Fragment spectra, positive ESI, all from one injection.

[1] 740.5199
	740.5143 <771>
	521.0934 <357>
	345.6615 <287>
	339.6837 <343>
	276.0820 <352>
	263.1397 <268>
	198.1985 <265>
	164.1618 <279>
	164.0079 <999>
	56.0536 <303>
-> Probably PE 34:1, C39H76NO8P, as [M+Na]+.

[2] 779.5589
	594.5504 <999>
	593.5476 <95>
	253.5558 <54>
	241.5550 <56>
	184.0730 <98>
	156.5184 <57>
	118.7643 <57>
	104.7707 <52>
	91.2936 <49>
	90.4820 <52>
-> Best ion formula, uncertain: C41H81NO10P+. What was isolated is the M+1 isotope of that ion.

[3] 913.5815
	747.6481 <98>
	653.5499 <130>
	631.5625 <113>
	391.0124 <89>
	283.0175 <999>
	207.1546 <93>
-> Tentatively the lipid PI 38:2 (C47H87O13P, [M+Na]+). This ion alone may not settle the call.
Annotated peaks: 653.5499: C43H73O4+; 283.0175: C6H13NaO9P+

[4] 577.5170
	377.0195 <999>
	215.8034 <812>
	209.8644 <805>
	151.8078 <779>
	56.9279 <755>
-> Reads as inorganic or metal-containing ion.

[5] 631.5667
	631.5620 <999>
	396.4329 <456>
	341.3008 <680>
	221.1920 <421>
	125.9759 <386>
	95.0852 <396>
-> Best ion formula, uncertain: C41H75O4+.

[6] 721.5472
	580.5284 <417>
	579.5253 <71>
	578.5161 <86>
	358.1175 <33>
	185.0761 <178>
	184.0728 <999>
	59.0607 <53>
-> Losses from the precursor: C2H8NO4P to 580.5284. Ranked ion formulas (unconfirmed): C38H78N2O8P+ (91% of fragment height). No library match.

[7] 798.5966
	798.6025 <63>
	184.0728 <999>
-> Best ion formula, uncertain: C45H85NO8P+. Class: Glycerophospholipids.
Annotated peaks: 798.6025: precursor; 184.0728: C5H15NO4P+

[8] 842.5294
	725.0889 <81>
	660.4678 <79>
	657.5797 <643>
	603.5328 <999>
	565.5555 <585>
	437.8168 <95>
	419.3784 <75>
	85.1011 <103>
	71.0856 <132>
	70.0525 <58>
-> Tentatively the lipid PS 37:1 (C43H82NO10P, [M+K]+). This ion alone may not settle the call.
Annotated peaks: 603.5328: C39H71O4+; 565.5555: C37H73O3+; 85.1011: C6H13+; 71.0856: C5H11+

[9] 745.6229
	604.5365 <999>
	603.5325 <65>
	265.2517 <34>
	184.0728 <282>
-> Best ion formula, uncertain: C42H86N2O6P+.

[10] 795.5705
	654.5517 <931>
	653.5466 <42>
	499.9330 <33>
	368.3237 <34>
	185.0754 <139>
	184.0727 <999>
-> Best ion formula, uncertain: C45H81NO8P+. What was isolated is the M+1 isotope of that ion.

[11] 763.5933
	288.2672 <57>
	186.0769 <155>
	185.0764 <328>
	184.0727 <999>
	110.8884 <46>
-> Best ion formula, uncertain: C41H84N2O8P+.
Annotated peaks: 288.2672: C20H34N+; 184.0727: C5H15NO4P+

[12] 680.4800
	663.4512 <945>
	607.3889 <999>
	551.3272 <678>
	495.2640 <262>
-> Likely Tris(2,4-di-tert-butylphenyl)phosphate, CC(C)(C)c1ccc(OP(=O)(Oc2ccc(C(C)(C)C)cc2C(C)(C)C)Oc2ccc(C(C)(C)C)cc2C(C)(C)C)c(C(C)(C)C)c1 (C42H63O4P, [M+NH4]+). Class: Organic phosphoric acids and derivatives.
Ranked candidates for C42H63O4P [M+NH4]+: Tris(2,4-di-tert-butylphenyl)phosphate, CC(C)(C)c1ccc(OP(=O)(Oc2ccc(C(C)(C)C)cc2C(C)(C)C)Oc2ccc(C(C)(C)C)cc2C(C)(C)C)c(C(C)(C)C)c1: 73%; tris(3,5-ditert-butylphenyl) phosphate, CC(C)(C)c1cc(OP(=O)(Oc2cc(C(C)(C)C)cc(C(C)(C)C)c2)Oc2cc(C(C)(C)C)cc(C(C)(C)C)c2)cc(C(C)(C)C)c1: 4%; something else: 23%
Annotated peaks: 663.4512: C42H64O4P+ loss of NH3; 607.3889: C38H56O4P+ loss of C4H11N; 551.3272: C34H48O4P+ loss of C8H19N; 495.2640: C30H40O4P+ loss of C12H27N

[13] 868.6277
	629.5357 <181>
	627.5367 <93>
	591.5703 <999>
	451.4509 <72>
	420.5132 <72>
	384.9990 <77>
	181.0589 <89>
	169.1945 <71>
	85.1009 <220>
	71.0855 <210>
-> Probably PI O-36:1, C45H87O12P, as [M+NH4]+.
Annotated peaks: 629.5357: C37H73O7+; 591.5703: C39H75O3+; 451.4509: C30H59O2+; 169.1945: C12H25+; 85.1009: C6H13+; 71.0855: C5H11+

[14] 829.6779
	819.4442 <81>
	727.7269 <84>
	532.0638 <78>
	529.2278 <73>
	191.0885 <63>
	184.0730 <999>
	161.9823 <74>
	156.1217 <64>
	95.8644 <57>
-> Probably SM 42:2;O3, C47H93N2O7P, as [M+H]+.
Annotated peaks: 184.0730: C5H15NO4P+

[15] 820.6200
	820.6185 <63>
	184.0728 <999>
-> Ion C48H87NO7P+, likely [M+H]+ of C48H86NO7P; structure open. Class: Glycerophospholipids.
Annotated peaks: 820.6185: precursor; 184.0728: C5H15NO4P+

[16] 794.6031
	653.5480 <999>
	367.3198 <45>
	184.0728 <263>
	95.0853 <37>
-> Ion C46H85NO7P+, likely [M+H]+ of C46H84NO7P; structure open. Class: Glycerophospholipids.
Annotated peaks: 367.3198: C23H43O3+; 184.0728: C5H15NO4P+

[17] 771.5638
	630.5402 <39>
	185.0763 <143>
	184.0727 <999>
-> Probably PC 34:4, C42H76NO8P, as [M+NH4]+.
Annotated peaks: 184.0727: C5H15NO4P+

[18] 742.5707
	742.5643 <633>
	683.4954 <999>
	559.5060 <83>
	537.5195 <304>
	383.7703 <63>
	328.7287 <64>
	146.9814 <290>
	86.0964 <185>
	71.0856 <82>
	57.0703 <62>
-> Losses from the precursor: C3H9N to 683.4954. No confident formula. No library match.

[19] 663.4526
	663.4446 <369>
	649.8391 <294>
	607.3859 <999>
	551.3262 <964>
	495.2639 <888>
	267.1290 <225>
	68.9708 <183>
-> Likely Tris(2,4-di-tert-butylphenyl)phosphate, CC(C)(C)c1ccc(OP(=O)(Oc2ccc(C(C)(C)C)cc2C(C)(C)C)Oc2ccc(C(C)(C)C)cc2C(C)(C)C)c(C(C)(C)C)c1 (C42H63O4P, [M+H]+). Class: Organic phosphoric acids and derivatives.
Ranked candidates for C42H63O4P [M+H]+: Tris(2,4-di-tert-butylphenyl)phosphate, CC(C)(C)c1ccc(OP(=O)(Oc2ccc(C(C)(C)C)cc2C(C)(C)C)Oc2ccc(C(C)(C)C)cc2C(C)(C)C)c(C(C)(C)C)c1: 75%; something else: 25%
Annotated peaks: 663.4446: precursor; 551.3262: C34H48O4P+ loss of C8H16; 495.2639: C30H40O4P+ loss of C12H24

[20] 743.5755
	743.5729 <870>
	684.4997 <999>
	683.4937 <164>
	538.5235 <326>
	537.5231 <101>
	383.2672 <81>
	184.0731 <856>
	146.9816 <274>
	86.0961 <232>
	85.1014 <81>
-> Losses from the precursor: C3H9N to 684.4997. No confident formula. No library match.

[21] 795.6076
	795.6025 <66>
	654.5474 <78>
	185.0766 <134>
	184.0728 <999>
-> Probably PC O-38:5, C46H84NO7P, as [M+H]+. What was isolated is the M+1 isotope of that ion.

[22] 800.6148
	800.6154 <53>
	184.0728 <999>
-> Best ion formula, uncertain: C45H87NO8P+. Class: Glycerophospholipids.
Annotated peaks: 800.6154: precursor; 184.0728: C5H15NO4P+

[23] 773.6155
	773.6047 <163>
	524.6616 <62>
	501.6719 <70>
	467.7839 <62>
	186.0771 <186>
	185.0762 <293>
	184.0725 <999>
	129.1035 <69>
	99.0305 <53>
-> Tentatively the lipid SM 38:2;O3 (C43H85N2O7P, [M+H]+).
Annotated peaks: 184.0725: C5H15NO4P+

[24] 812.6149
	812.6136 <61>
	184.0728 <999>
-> Ion C46H87NO8P+, likely [M+H]+ of C46H86NO8P; structure open. Class: Glycerophospholipids.
Annotated peaks: 812.6136: precursor; 184.0728: C5H15NO4P+

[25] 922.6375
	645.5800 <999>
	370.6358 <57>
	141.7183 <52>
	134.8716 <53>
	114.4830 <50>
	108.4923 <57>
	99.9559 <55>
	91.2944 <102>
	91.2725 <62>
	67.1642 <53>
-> Ion C48H93NO13P+, likely [M+NH4]+ of C48H89O13P; structure open.
Annotated peaks: 645.5800: C42H77O4+

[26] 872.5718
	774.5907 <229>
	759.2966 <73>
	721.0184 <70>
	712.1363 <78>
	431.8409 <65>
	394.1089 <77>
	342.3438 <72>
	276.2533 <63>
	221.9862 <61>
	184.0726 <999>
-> Losses from the precursor: H3PO4 to 774.5907. No confident formula. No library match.

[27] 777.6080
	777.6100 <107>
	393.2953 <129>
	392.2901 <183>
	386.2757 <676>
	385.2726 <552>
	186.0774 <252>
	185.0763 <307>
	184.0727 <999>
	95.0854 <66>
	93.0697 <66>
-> No confident formula. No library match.

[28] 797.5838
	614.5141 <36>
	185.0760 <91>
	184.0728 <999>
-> Best ion formula, uncertain: C45H83NO8P+.

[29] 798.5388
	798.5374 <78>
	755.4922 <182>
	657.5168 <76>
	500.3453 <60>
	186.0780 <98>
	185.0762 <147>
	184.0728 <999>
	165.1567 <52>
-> Best ion formula, uncertain: C45H78NNaO7P+. Class: Glycerophospholipids.
Annotated peaks: 798.5374: precursor; 500.3453: C25H52NNaO5P+

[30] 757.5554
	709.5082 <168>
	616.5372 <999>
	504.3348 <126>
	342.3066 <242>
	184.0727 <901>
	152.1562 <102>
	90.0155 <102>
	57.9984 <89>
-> Ion formula C42H79NO8P+; adduct and structure open. What was isolated is the M+1 isotope of that ion.

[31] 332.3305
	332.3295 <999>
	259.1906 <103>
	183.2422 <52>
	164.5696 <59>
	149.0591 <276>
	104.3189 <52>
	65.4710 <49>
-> Best ion formula, uncertain: C23H42N+. This scan alone may not settle the call.

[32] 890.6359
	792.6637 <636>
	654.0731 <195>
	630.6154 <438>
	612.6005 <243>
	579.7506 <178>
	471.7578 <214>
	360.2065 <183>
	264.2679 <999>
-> Probably SHexCer 42:2;O2, C48H91NO11S, as [M+H]+.
Annotated peaks: 630.6154: C42H80NO2+; 360.2065: C25H28O2+•; 264.2679: C18H34N+

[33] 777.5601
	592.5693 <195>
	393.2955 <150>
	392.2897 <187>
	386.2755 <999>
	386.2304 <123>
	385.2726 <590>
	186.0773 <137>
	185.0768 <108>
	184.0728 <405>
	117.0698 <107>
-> No confident formula. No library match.

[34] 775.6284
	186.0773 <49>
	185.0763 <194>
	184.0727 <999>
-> Probably SM 38:1;O3, C43H88N2O7P, as [M]+.
Annotated peaks: 184.0727: C5H15NO4P+

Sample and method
Species: Homo sapiens
Mass spectrometer: Thermo Q Exactive Orbitrap
Preparation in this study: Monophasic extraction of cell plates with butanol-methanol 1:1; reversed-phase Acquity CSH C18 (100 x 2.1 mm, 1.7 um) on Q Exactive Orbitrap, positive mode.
Material: prostate cancer cells
Extract: butanol-methanol 1:1
Strain: CWR22res
Genotype: THEM6 overexpression
Sample: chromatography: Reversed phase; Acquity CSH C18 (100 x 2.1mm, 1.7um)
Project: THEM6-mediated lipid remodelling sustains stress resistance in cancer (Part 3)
